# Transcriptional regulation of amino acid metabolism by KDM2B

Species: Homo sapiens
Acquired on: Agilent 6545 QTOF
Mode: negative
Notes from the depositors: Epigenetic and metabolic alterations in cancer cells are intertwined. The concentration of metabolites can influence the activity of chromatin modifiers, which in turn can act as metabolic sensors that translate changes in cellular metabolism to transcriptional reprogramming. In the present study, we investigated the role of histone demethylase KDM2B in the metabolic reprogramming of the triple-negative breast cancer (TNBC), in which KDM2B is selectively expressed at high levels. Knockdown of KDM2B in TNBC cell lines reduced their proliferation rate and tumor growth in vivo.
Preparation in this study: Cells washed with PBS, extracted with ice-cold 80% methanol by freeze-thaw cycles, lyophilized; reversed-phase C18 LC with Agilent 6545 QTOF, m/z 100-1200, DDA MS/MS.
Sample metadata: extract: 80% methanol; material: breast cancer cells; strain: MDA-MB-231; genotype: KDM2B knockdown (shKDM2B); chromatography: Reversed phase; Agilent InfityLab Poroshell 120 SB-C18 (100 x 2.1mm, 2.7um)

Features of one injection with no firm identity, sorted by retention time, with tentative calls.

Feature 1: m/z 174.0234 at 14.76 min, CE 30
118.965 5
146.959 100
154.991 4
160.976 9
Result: Reads as inorganic or metal-containing ion. Estimated probability 0.80.

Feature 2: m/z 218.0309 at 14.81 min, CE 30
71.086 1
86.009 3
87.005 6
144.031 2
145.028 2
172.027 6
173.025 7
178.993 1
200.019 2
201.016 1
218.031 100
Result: Losses from the precursor: H2O to 200.019.

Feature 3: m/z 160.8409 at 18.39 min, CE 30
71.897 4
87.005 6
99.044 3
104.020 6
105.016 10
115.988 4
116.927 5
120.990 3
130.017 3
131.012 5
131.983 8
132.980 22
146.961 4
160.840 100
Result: No annotation.

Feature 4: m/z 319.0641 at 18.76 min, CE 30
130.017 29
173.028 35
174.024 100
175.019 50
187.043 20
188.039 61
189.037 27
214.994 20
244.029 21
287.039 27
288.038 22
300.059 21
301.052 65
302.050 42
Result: Losses from the precursor: H2O to 301.052, C2H5NO2 to 244.029.

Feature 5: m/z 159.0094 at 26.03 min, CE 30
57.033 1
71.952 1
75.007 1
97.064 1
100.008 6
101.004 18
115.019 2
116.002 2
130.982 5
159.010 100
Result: Losses from the precursor: CO2 to 115.019.
